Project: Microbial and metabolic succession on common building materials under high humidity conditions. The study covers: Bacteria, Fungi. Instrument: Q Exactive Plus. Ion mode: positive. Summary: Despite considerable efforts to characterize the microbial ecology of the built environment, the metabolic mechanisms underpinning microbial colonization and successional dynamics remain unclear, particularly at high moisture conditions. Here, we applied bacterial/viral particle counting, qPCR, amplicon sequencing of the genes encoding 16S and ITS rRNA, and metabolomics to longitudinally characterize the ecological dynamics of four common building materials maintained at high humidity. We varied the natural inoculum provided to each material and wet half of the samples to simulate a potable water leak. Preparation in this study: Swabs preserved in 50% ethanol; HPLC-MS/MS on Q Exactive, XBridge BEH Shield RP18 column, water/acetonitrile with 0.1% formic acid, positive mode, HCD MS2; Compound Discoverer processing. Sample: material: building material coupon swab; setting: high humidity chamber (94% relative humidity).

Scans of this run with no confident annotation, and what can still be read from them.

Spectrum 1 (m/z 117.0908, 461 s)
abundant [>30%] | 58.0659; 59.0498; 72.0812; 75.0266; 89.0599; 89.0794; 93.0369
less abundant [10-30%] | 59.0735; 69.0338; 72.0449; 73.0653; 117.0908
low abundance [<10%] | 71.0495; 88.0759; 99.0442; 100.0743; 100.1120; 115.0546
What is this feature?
Best ion formula, uncertain: C6H13O2+. Much of the strong signal is not assigned to this ion.

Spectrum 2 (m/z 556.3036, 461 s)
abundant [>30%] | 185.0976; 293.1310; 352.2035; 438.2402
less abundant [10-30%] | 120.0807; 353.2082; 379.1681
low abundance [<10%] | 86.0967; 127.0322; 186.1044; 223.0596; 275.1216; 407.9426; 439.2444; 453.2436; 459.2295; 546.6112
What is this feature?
Low-mass fragments fit 120.0807 C8H10N+, 86.0967 C5H12N+.

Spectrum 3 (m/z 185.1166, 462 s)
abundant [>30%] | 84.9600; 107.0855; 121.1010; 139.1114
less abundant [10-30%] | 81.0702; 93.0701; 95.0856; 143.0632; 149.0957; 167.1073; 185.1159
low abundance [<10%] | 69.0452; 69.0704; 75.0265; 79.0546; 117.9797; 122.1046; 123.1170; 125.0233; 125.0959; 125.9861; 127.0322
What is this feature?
Ion C10H17O3+, likely [M+H]+ of C10H16O3; structure open. Estimated probability 0.82.
Peak formulas, by exact mass: m/z 69.0704 C5H9+; m/z 79.0546 C6H7+; m/z 81.0702 C6H9+; m/z 93.0701 C7H9+ loss of C3H8O3; m/z 95.0856 C7H11+ loss of C3H6O3; m/z 107.0855 C8H11+ loss of C2H6O3; m/z 121.1010 C9H13+ loss of CH2O2 + H2O; m/z 123.1170 C9H15+ loss of CH2O3; m/z 125.0959 C8H13O+ loss of C2H4O2; m/z 139.1114 C9H15O+ loss of CH2O2; m/z 149.0957 C10H13O+ loss of 2 H2O; m/z 167.1073 C10H15O2+ loss of H2O; m/z 185.1159 C10H17O3+ precursor

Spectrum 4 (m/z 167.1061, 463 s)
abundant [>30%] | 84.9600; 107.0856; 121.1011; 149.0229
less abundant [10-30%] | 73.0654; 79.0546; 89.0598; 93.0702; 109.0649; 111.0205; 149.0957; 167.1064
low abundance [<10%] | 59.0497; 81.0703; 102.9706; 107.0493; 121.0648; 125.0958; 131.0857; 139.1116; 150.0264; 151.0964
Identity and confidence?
Ion C10H15O2+, likely [M+H]+ of C10H14O2; structure open. Estimated probability 0.81.
Candidates for C10H14O2 [M+H]+, with the chance of each: C=C(C)C1CC(=O)C2(C)OC2C1 (0.35); Nepetalactone, CC1=COC(=O)C2C(C)CCC12 (0.11); Wine lactone, CC1=CC2OC(=O)C(C)C2CC1 (0.07); none of these (0.47)
Peak formulas, by exact mass: m/z 59.0497 C3H7O+; m/z 73.0654 C4H9O+ loss of C6H6O; m/z 79.0546 C6H7+ loss of C4H8O2; m/z 81.0703 C6H9+ loss of C4H6O2; m/z 93.0702 C7H9+ loss of C3H6O2; m/z 107.0493 C7H7O+ loss of C3H8O; m/z 107.0856 C8H11+ loss of C2H4O2; m/z 109.0649 C7H9O+ loss of C3H6O; m/z 121.0648 C8H9O+ loss of C2H6O; m/z 121.1011 C9H13+ loss of CH2O2; m/z 125.0958 C8H13O+ loss of C2H2O; m/z 131.0857 C10H11+ loss of 2 H2O; m/z 139.1116 C9H15O+ loss of CO; m/z 149.0957 C10H13O+ loss of H2O; m/z 167.1064 C10H15O2+ precursor

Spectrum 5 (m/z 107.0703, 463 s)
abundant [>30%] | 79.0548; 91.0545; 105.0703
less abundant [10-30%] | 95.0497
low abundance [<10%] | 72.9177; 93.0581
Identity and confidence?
Composition C4H11O3+; not identified further. Much of the strong signal is not assigned to this ion.

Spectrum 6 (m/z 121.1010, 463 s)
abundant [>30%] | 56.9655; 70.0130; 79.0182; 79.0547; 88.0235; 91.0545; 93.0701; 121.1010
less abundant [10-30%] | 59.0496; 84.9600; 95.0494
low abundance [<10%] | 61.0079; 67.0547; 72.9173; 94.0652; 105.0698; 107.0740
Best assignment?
Composition C9H13+; not identified further. This scan alone may not settle the call. Much of the strong signal is not assigned to this ion.

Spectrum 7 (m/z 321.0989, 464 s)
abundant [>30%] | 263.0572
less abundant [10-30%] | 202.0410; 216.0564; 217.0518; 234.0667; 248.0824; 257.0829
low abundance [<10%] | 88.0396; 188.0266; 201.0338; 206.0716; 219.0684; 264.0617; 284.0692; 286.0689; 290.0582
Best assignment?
Best ion formula, uncertain: C16H18ClN2O3+. Estimated probability 0.68.
Peak formulas, by exact mass: m/z 88.0396 C3H6NO2+; m/z 188.0266 C11H7ClN+; m/z 202.0410 C12H9ClN+; m/z 216.0564 C13H11ClN+; m/z 217.0518 C12H10ClN2+; m/z 219.0684 C12H12ClN2+; m/z 248.0824 C14H15ClNO+ loss of C2H3NO2; m/z 257.0829 C15H14ClN2+ loss of CH2O2 + H2O; m/z 263.0572 C13H12ClN2O2+ loss of C3H6O; m/z 290.0582 C15H13ClNO3+ loss of CH5N

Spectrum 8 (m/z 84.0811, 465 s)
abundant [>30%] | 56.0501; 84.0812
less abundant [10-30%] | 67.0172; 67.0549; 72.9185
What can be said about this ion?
Best ion formula, uncertain: C5H10N+. Estimated probability 0.77.
Peak formulas, by exact mass: m/z 56.0501 C3H6N+ loss of C2H4; m/z 67.0549 C5H7+ loss of NH3; m/z 84.0812 C5H10N+ precursor

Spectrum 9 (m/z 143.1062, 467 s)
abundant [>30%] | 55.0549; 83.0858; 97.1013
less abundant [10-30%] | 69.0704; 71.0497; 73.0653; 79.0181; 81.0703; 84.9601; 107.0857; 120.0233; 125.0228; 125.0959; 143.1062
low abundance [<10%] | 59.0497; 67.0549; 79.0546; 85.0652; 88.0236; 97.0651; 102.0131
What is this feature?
Ion C8H15O2+, likely [M+H]+ of C8H14O2; structure open. Estimated probability 0.80.
Peak formulas, by exact mass: m/z 55.0549 C4H7+ loss of C4H8O2; m/z 67.0549 C5H7+ loss of C3H8O2; m/z 69.0704 C5H9+ loss of C3H6O2; m/z 71.0497 C4H7O+ loss of C4H8O; m/z 73.0653 C4H9O+ loss of C4H6O; m/z 79.0546 C6H7+ loss of C2H8O2; m/z 81.0703 C6H9+ loss of C2H6O2; m/z 83.0858 C6H11+ loss of C2H4O2; m/z 85.0652 C5H9O+ loss of C3H6O; m/z 97.0651 C6H9O+ loss of C2H6O; m/z 97.1013 C7H13+ loss of CH2O2; m/z 107.0857 C8H11+ loss of 2 H2O; m/z 125.0959 C8H13O+ loss of H2O; m/z 143.1062 C8H15O2+ precursor

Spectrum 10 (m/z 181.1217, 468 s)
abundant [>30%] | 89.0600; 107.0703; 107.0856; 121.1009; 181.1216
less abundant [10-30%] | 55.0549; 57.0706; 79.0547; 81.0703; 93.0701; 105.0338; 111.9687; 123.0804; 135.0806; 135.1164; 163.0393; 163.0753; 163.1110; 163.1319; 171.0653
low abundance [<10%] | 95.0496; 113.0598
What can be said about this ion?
Ion C11H17O2+, likely [M+H]+ of C11H16O2; structure open. Estimated probability 0.77.
Candidates for C11H16O2 [M+H]+, with the chance of each: Dihydroactinidiolide, CC1(C)CCCC2(C)OC(=O)C=C12 (0.05); CC1=C(C)C2(C)CC(=O)OC2(C)C1 (0.05); none of these (0.90)
Peak formulas, by exact mass: m/z 55.0549 C4H7+; m/z 57.0706 C4H9+; m/z 79.0547 C6H7+; m/z 81.0703 C6H9+; m/z 93.0701 C7H9+ loss of C4H8O2; m/z 95.0496 C6H7O+ loss of C5H10O; m/z 107.0856 C8H11+ loss of C3H6O2; m/z 113.0598 C6H9O2+ loss of C5H8; m/z 121.1009 C9H13+ loss of C2H4O2; m/z 123.0804 C8H11O+ loss of C3H6O; m/z 135.0806 C9H11O+ loss of C2H6O; m/z 135.1164 C10H15+ loss of CH2O2; m/z 163.1110 C11H15O+ loss of H2O; m/z 181.1216 C11H17O2+ precursor

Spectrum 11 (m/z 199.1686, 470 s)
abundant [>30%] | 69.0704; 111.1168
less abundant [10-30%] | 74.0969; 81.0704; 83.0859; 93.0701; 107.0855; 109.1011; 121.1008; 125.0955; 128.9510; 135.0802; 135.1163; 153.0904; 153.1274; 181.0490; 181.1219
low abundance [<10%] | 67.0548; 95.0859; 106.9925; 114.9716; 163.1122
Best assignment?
Ion C12H23O2+, likely [M+H]+ of C12H22O2; structure open. Estimated probability 0.83.
Peak formulas, by exact mass: m/z 67.0548 C5H7+; m/z 69.0704 C5H9+; m/z 81.0704 C6H9+; m/z 83.0859 C6H11+; m/z 93.0701 C7H9+; m/z 95.0859 C7H11+; m/z 107.0855 C8H11+ loss of C4H12O2; m/z 109.1011 C8H13+ loss of C4H10O2; m/z 111.1168 C8H15+ loss of C4H8O2; m/z 121.1008 C9H13+ loss of C3H10O2; m/z 125.0955 C8H13O+ loss of C4H10O; m/z 135.1163 C10H15+ loss of C2H8O2; m/z 153.1274 C10H17O+ loss of C2H6O

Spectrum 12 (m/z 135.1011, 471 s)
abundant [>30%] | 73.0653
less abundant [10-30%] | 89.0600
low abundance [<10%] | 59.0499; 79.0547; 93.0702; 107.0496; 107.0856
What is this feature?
Likely 2-(2-Ethoxyethoxy)ethanol, CCOCCOCCO (C6H14O3, [M+H]+). Likely class: Organooxygen compounds. Estimated probability 0.80.
Candidates for C6H14O3 [M+H]+, with the chance of each: 2-(2-Ethoxyethoxy)ethanol, CCOCCOCCO (0.80); none of these (0.20)
Peak formulas, by exact mass: m/z 59.0499 C3H7O+ loss of C3H8O2; m/z 73.0653 C4H9O+ loss of C2H6O2; m/z 89.0600 C4H9O2+ loss of C2H6O

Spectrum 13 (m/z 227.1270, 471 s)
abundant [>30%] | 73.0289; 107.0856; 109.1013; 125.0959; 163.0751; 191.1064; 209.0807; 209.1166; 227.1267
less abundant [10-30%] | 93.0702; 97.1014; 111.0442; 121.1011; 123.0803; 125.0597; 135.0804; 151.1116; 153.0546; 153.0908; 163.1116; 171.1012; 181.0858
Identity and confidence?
Ion C12H19O4+, likely [M+H]+ of C12H18O4; structure open. Estimated probability 0.84.
Peak formulas, by exact mass: m/z 73.0289 C3H5O2+; m/z 93.0702 C7H9+; m/z 97.1014 C7H13+; m/z 107.0856 C8H11+; m/z 109.1013 C8H13+; m/z 111.0442 C6H7O2+; m/z 121.1011 C9H13+; m/z 123.0803 C8H11O+; m/z 125.0597 C7H9O2+; m/z 125.0959 C8H13O+; m/z 135.0804 C9H11O+ loss of C3H8O3; m/z 151.1116 C10H15O+ loss of C2H4O3; m/z 153.0546 C8H9O3+ loss of C4H10O; m/z 153.0908 C9H13O2+ loss of C3H6O2; m/z 163.0751 C10H11O2+ loss of C2H8O2; m/z 163.1116 C11H15O+ loss of CH2O2 + H2O; m/z 171.1012 C9H15O3+ loss of C3H4O; m/z 181.0858 C10H13O3+ loss of C2H6O; m/z 191.1064 C12H15O2+ loss of 2 H2O; m/z 209.1166 C12H17O3+ loss of H2O; m/z 227.1267 C12H19O4+ precursor

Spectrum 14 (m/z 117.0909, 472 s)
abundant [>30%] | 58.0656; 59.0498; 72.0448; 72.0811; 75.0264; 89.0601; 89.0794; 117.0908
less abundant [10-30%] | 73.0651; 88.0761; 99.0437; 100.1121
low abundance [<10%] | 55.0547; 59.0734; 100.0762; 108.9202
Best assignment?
Best ion formula, uncertain: C6H13O2+.

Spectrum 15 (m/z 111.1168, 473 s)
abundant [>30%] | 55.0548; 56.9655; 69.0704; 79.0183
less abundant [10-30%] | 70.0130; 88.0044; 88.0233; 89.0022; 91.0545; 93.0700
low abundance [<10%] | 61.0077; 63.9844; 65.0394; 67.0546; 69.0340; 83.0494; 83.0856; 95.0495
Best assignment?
Best ion formula, uncertain: C8H15+. This scan alone may not settle the call.

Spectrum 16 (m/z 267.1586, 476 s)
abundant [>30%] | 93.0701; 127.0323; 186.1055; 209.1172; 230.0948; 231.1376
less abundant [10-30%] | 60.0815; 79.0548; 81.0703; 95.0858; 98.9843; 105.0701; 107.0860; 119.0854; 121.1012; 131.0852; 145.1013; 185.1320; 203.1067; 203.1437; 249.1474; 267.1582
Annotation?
Composition C15H23O4+; not identified further. Estimated probability 1.00.
Peak formulas, by exact mass: m/z 79.0548 C6H7+; m/z 81.0703 C6H9+; m/z 93.0701 C7H9+; m/z 95.0858 C7H11+; m/z 105.0701 C8H9+; m/z 107.0860 C8H11+; m/z 119.0854 C9H11+; m/z 121.1012 C9H13+; m/z 131.0852 C10H11+; m/z 145.1013 C11H13+; m/z 185.1320 C14H17+ loss of CH6O4; m/z 203.1067 C13H15O2+ loss of C2H8O2; m/z 203.1437 C14H19O+ loss of CH2O2 + H2O; m/z 209.1172 C12H17O3+ loss of C3H6O; m/z 231.1376 C15H19O2+ loss of 2 H2O; m/z 249.1474 C15H21O3+ loss of H2O; m/z 267.1582 C15H23O4+ precursor

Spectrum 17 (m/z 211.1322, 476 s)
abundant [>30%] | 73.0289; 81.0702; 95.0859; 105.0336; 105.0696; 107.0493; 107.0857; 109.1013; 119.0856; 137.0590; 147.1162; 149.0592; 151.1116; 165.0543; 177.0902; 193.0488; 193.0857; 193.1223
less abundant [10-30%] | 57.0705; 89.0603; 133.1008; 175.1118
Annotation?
Ion C12H19O3+, likely [M+H]+ of C12H18O3; structure open. Estimated probability 1.00.
Candidates for C12H18O3 [M+H]+, with the chance of each: Jasmonic acid, CCC=CCC1C(=O)CCC1CC(=O)O (0.15); none of these (0.85)
Peak formulas, by exact mass: m/z 57.0705 C4H9+; m/z 73.0289 C3H5O2+; m/z 81.0702 C6H9+; m/z 95.0859 C7H11+; m/z 105.0336 C7H5O+; m/z 105.0696 C8H9+; m/z 107.0493 C7H7O+; m/z 107.0857 C8H11+; m/z 109.1013 C8H13+; m/z 119.0856 C9H11+ loss of C3H8O3; m/z 133.1008 C10H13+ loss of C2H6O3; m/z 137.0590 C8H9O2+ loss of C4H10O; m/z 147.1162 C11H15+ loss of CH2O2 + H2O; m/z 149.0592 C9H9O2+ loss of C3H10O; m/z 151.1116 C10H15O+ loss of C2H4O2; m/z 175.1118 C12H15O+ loss of 2 H2O; m/z 177.0902 C11H13O2+ loss of CH6O; m/z 193.1223 C12H17O2+ loss of H2O

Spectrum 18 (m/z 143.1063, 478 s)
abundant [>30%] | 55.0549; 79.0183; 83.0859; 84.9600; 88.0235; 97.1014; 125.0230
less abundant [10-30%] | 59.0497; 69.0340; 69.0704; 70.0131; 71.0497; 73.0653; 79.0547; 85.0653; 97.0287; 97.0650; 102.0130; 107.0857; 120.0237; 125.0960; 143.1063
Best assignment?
Ion C8H15O2+, likely [M+H]+ of C8H14O2; structure open. Estimated probability 0.83.
Peak formulas, by exact mass: m/z 55.0549 C4H7+ loss of C4H8O2; m/z 59.0497 C3H7O+ loss of C5H8O; m/z 69.0340 C4H5O+ loss of C4H10O; m/z 69.0704 C5H9+ loss of C3H6O2; m/z 71.0497 C4H7O+ loss of C4H8O; m/z 73.0653 C4H9O+ loss of C4H6O; m/z 79.0547 C6H7+ loss of C2H8O2; m/z 83.0859 C6H11+ loss of C2H4O2; m/z 85.0653 C5H9O+ loss of C3H6O; m/z 97.0650 C6H9O+ loss of C2H6O; m/z 97.1014 C7H13+ loss of CH2O2; m/z 107.0857 C8H11+ loss of 2 H2O; m/z 125.0960 C8H13O+ loss of H2O; m/z 143.1063 C8H15O2+ precursor

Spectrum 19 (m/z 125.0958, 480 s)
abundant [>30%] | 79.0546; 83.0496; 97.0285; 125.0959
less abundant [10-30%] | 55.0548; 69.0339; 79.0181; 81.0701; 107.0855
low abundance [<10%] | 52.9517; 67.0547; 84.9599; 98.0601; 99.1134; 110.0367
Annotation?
Ion C8H13O+, likely [M+H]+ of C8H12O; structure open. Estimated probability 0.73.
Candidates, with the chance of each: 2,3-Dimethyl-2-cyclohexen-1-one, CC1=C(C)C(=O)CCC1 as [M+H]+ (0.13); 2,4-Octadienal, CCCC=CC=CC=O as [M+H]+ (0.13); gamma-Octanolactone, CCCCC1CCC(=O)O1 as [M+H-H2O]+ (0.05); none of these (0.69)
Peak formulas, by exact mass: m/z 55.0548 C4H7+ loss of C4H6O; m/z 67.0547 C5H7+ loss of C3H6O; m/z 69.0339 C4H5O+ loss of C4H8; m/z 79.0546 C6H7+ loss of C2H6O; m/z 81.0701 C6H9+ loss of C2H4O; m/z 83.0496 C5H7O+ loss of C3H6; m/z 107.0855 C8H11+ loss of H2O; m/z 125.0959 C8H13O+ precursor

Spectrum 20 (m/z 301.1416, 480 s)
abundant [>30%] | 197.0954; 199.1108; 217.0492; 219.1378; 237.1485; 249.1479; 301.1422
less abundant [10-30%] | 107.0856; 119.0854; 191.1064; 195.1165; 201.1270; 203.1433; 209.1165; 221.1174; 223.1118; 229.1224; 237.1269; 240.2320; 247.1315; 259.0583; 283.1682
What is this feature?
Best ion formula, uncertain: C18H21O4+. This scan alone may not settle the call. Estimated probability 0.77.
Peak formulas, by exact mass: m/z 107.0856 C8H11+; m/z 119.0854 C9H11+; m/z 191.1064 C12H15O2+; m/z 195.1165 C15H15+; m/z 197.0954 C14H13O+; m/z 199.1108 C14H15O+; m/z 201.1270 C14H17O+; m/z 203.1433 C14H19O+ loss of C4H2O3; m/z 209.1165 C12H17O3+ loss of C6H4O; m/z 217.0492 C12H9O4+ loss of C6H12; m/z 219.1378 C14H19O2+ loss of C4H2O2; m/z 221.1174 C13H17O3+ loss of C5H4O; m/z 223.1118 C16H15O+ loss of C2H6O3; m/z 229.1224 C15H17O2+ loss of C3H4O2; m/z 237.1269 C17H17O+ loss of CH2O2 + H2O; m/z 301.1422 C18H21O4+ precursor

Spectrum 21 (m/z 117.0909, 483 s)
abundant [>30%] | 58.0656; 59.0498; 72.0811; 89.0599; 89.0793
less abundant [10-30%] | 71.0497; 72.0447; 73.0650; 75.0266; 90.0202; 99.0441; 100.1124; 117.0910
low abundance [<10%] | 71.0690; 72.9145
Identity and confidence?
Best ion formula, uncertain: C6H13O2+.

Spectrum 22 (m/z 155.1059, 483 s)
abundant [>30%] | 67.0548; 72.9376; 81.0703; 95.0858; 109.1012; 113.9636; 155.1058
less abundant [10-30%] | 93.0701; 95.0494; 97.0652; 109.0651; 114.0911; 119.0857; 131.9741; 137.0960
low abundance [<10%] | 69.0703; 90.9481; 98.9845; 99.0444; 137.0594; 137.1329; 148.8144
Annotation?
Ion C9H15O2+, likely [M+H]+ of C9H14O2; structure open. Estimated probability 0.91.
Candidates for C9H14O2 [M+H]+, with the chance of each: 5-pent-1-enyloxolan-2-one, CCCC=CC1CCC(=O)O1 (0.15); none of these (0.85)
Peak formulas, by exact mass: m/z 67.0548 C5H7+ loss of C4H8O2; m/z 69.0703 C5H9+ loss of C4H6O2; m/z 81.0703 C6H9+ loss of C3H6O2; m/z 93.0701 C7H9+ loss of C2H6O2; m/z 95.0494 C6H7O+ loss of C3H8O; m/z 95.0858 C7H11+ loss of C2H4O2; m/z 97.0652 C6H9O+ loss of C3H6O; m/z 109.0651 C7H9O+ loss of C2H6O; m/z 109.1012 C8H13+ loss of CH2O2; m/z 119.0857 C9H11+ loss of 2 H2O; m/z 137.0960 C9H13O+ loss of H2O; m/z 155.1058 C9H15O2+ precursor
